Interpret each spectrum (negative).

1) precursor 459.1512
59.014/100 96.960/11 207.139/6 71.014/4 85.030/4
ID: Ranked ion formulas (unconfirmed): C20H27O12-, score 0.55. Under C20H27O12-: fragments: 207.139 C13H19O2-, 85.030 C4H5O2-, 71.014 C3H3O2-, 59.014 C2H3O2-. Energy setting: 27.5.

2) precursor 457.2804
277.217/100 [C18H29O2-] 89.025/85 [C3H5O3-] 59.014/69 [C2H3O2-] 71.014/60 [C3H3O2-] 179.056/25 [C6H11O6-] 61.988/18 101.025/14 [C4H5O3-] 113.025/10 [C5H5O3-] 85.029/10 [C4H5O2-] 119.035/9 [C4H7O4-] 161.046/9 [C6H9O5-] 278.220/8 143.035/6 [C6H7O4-] 87.009/6 [C3H3O3-] 131.035/5 [C5H7O4-] 397.311/5 179.070/4 281.795/4
ID: Best ion formula, uncertain: C24H41O8-. Energy setting: 27.5.

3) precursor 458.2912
180.067/100 [C9H10NO3-] 136.077/56 [C8H10NO-] 181.070/5
ID: Best ion formula, uncertain: C27H40NO5-. Energy setting: 27.5.

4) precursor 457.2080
85.030/100 [C4H5O2-] 191.020/45 [C6H7O7-] 57.034/14 [C3H5O-] 147.030/13 [C5H7O5-] 96.960/12 129.020/11 [C5H5O4-] 59.014/9 [C2H3O2-] 369.122/5 111.009/4 [C5H3O3-]
ID: Best ion formula, uncertain: C22H33O10-. Energy setting: 27.5.

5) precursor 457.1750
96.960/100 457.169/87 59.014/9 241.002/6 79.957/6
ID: Ranked ion formulas (unconfirmed): C19H29N4O7S-, score 0.19. By mass alone: 59.014 C2H3O2-. Energy setting: 27.5.

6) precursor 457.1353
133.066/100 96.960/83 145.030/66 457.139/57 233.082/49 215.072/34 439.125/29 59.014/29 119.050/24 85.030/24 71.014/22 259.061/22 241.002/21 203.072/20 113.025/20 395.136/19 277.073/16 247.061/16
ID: Neutral losses: H2O to 439.125, C6H12O6 to 277.073. By mass alone: 113.025 C5H5O3-, 85.030 C4H5O2-, 71.014 C3H3O2-, 59.014 C2H3O2-. Often a marker: 113.025 (hexuronic acid or hexose fragment); isomers are possible. Energy setting: 27.5.

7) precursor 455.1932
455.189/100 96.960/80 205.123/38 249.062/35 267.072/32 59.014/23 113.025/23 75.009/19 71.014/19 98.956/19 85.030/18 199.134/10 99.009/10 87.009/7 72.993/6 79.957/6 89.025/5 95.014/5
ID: By mass alone: 113.025 C5H5O3-, 99.009 C4H3O3-, 95.014 C5H3O2-, 89.025 C3H5O3-, 87.009 C3H3O3-, 85.030 C4H5O2-, 75.009 C2H3O3-, 72.993 C2HO3-, 71.014 C3H3O2-, 59.014 C2H3O2-. Often a marker: 113.025 (hexuronic acid or hexose fragment); isomers are possible. Energy setting: 27.5.

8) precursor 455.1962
455.195/100 [precursor] 96.960/83 [HO4S-] 59.014/8 [C2H3O2-] 369.123/6 [C14H25O9S-] 98.956/6 79.957/4 241.002/4 [C6H9O8S-]
ID: Ion C19H35O10S-, likely [M-H]- of C19H36O10S; structure open. Energy setting: 27.5.

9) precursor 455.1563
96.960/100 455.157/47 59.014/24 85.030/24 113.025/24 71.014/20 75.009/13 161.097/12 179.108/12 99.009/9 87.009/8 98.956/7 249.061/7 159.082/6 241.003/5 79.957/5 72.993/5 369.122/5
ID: By mass alone: 113.025 C5H5O3-, 99.009 C4H3O3-, 87.009 C3H3O3-, 85.030 C4H5O2-, 75.009 C2H3O3-, 71.014 C3H3O2-, 59.014 C2H3O2-. Often a marker: 113.025 (hexuronic acid or hexose fragment); isomers are possible. Energy setting: 27.5.

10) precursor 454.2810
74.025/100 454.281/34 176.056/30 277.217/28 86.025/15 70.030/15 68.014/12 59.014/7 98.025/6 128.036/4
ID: Ranked ion formulas (unconfirmed): C24H40NO7-, score 0.89. Top candidate: [M-H]- of C24H41NO7. Under C24H40NO7-: fragment formulas: 277.217 C18H29O2-, 176.056 C6H10NO5-, 128.036 C5H6NO3-, 98.025 C4H4NO2-, 86.025 C3H4NO2-, 74.025 C2H4NO2-, 70.030 C3H4NO-, 68.014 C3H2NO-, 59.014 C2H3O2-. Energy setting: 27.5.

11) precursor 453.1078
96.960/100 [HO4S-] 453.106/49 [precursor] 241.002/20 [C6H9O8S-] 138.971/6 [C2H3O5S-] 79.957/5
ID: Ion C17H25O12S-, likely [M-H]- of C17H26O12S; structure open. Energy setting: 27.5.

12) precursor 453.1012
110.985/100 [CH4O4P-] 78.959/94 [O3P-] 110.899/5
ID: Ion C13H26O15P-, likely [M-H]- of C13H27O15P; structure open. Energy setting: 27.5.

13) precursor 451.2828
283.264/100 [C18H35O2-] 451.283/26 [precursor] 78.959/14 [O3P-] 284.267/12 110.985/11 [CH4O4P-] 167.012/11 [C4H8O5P-]
ID: Likely CCCCCCCCCCCCCCCCCC(=O)OCC(O)COP(=O)(O)OC or a close isomer (C22H45O7P, [M-H]-). Class: Glycerophospholipids. Energy setting: 27.5.
Candidates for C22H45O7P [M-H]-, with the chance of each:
0.72 CCCCCCCCCCCCCCCCCC(=O)OCC(O)COP(=O)(O)OC
0.03 CCCCCCCCCCCCCCCCCC(=O)OC(CO)COP(=O)(O)OC (in silico)
0.25 other

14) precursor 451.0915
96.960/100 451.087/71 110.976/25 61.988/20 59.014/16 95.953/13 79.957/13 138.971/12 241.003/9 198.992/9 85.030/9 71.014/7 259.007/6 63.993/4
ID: Ranked ion formulas (unconfirmed): C18H19N4O8S-, score 0.16. By mass alone: 85.030 C4H5O2-, 71.014 C3H3O2-, 59.014 C2H3O2-. Energy setting: 27.5.

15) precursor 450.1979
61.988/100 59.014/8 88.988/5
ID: Ranked ion formulas (unconfirmed): C19H32NO11-, score 0.86; C20H36NO6S2-, score 0.10. Under C19H32NO11-: fragment formulas: 88.988 C2HO4-, 59.014 C2H3O2-. Energy setting: 27.5.

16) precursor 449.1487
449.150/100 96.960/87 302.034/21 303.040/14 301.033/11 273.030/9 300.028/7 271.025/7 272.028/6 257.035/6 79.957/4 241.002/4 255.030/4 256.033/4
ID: Ranked ion formulas (unconfirmed): C20H25N4O6S-, score 0.34. Energy setting: 27.5.

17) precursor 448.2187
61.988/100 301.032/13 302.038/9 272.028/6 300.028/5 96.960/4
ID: Ranked ion formulas (unconfirmed): C20H34NO10-, score 0.39. Energy setting: 27.5.

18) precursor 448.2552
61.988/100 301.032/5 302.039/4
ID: Ranked ion formulas (unconfirmed): C21H38NO9-, score 0.57. Energy setting: 27.5.

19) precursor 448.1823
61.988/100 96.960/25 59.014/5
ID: Ranked ion formulas (unconfirmed): C20H34NO6S2-, score 0.10. By mass alone: 59.014 C2H3O2-. Energy setting: 27.5.

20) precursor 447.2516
279.233/100 [C18H31O2-] 280.236/12 447.251/9 [precursor] 78.959/5 [O3P-]
ID: [M-H]- of C22H41O7P; a weak lead is CCCCCC=CCC=CCCCCCCCC(=O)OCC(O)COP(=O)(O)OC or something close to it. Class: Glycerophospholipids. Energy setting: 27.5.
Candidates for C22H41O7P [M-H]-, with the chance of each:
0.55 CCCCCC=CCC=CCCCCCCCC(=O)OCC(O)COP(=O)(O)OC
0.06 CCCCCC=CCC=CCCCCCCCC(=O)OC(CO)COP(=O)(O)OC (in silico)
0.39 other

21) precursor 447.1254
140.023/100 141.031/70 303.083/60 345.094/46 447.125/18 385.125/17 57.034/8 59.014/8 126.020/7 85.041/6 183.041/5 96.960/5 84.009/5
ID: Ranked ion formulas (unconfirmed): C17H23N2O12-, score 0.72. Under C17H23N2O12-: peaks explained: 385.125 C16H21N2O9-, 345.094 C13H17N2O9-, 303.083 C11H15N2O8-, 183.041 C7H7N2O4-, 141.031 C5H5N2O3-, 126.020 C5H4NO3-, 85.041 C3H5N2O-, 84.009 C3H2NO2-, 59.014 C2H3O2-, 57.034 C3H5O-. Energy setting: 27.5.

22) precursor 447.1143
447.116/100 [precursor] 152.012/94 [C7H4O4-•] 108.022/50 [C6H4O2-•] 96.960/28 361.081/20 109.030/14 [C6H5O2-] 403.091/12 59.014/9 [C2H3O2-] 71.014/9 [C3H3O2-] 85.030/8 [C4H5O2-] 101.025/4 [C4H5O3-] 153.016/4
ID: [M-H]- of C18H24O13; a weak lead is O=C(O)c1cc(OC2OC(CO)C(O)C(O)C2OC2OCC(O)(CO)C2O)ccc1O or something close to it. Class: Organooxygen compounds. Energy setting: 27.5.
Candidates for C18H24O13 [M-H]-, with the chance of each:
0.61 O=C(O)c1cc(OC2OC(CO)C(O)C(O)C2OC2OCC(O)(CO)C2O)ccc1O
0.39 other

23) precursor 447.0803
96.960/100 [HO4S-] 361.081/87 [C11H21O11S-] 403.092/48 [C13H23O12S-] 447.078/47 [precursor] 120.013/40 59.014/25 [C2H3O2-] 85.030/9 [C4H5O2-] 241.002/9 [C6H9O8S-] 164.986/8 [C4H5O5S-] 130.088/8 103.004/8 [C3H3O4-] 61.988/7 362.084/7 71.014/5 [C3H3O2-] 79.957/5 101.024/5 [C4H5O3-] 404.096/4
ID: Best ion formula, uncertain: C14H23O14S-. Energy setting: 27.5.
Candidates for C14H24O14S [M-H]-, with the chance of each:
0.14 COC1OC2COC(C2OC2OC(CO)C(O)C(C)C2OOO)C1OS(=O)(=O)O
0.12 COC1C(COS(=O)(=O)O)OC(OC2C(C(=O)O)OC(O)C(O)C2O)C(C)C1O
0.12 COC1OC2COC(C2OC2OC(CO)C(OOO)C(C)C2O)C1OS(=O)(=O)O
0.05 COC1OC(COS(=O)(=O)O)C(O)C(OC2OC(C(=O)O)C(O)C(O)C2O)C1C
0.57 other

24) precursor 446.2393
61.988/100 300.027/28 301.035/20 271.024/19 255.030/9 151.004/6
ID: Ranked ion formulas (unconfirmed): C21H36NO9-, score 0.46. Energy setting: 27.5.

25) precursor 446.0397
160.041/100 [C9H6NO2-] 96.960/53 [HO4S-] 366.083/27 [C16H16NO9-] 402.050/27 [C15H16NO10S-] 446.040/19 [precursor] 241.002/17 [C6H9O8S-] 61.988/14 85.030/11 [C4H5O2-] 59.014/7 [C2H3O2-] 161.044/6 204.030/5 [C10H6NO4-] 191.020/5 [C6H7O7-] 209.031/4 [C6H9O8-] 71.014/4 [C3H3O2-]
ID: Best ion formula, uncertain: C16H16NO12S-. Energy setting: 27.5.

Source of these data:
Species named by the depositors: Pithecellobium dulce
Acquired on: Q Exactive
Study: Reference metabolome of Pithecellobium dulce, several tissues, redundant spectra removed
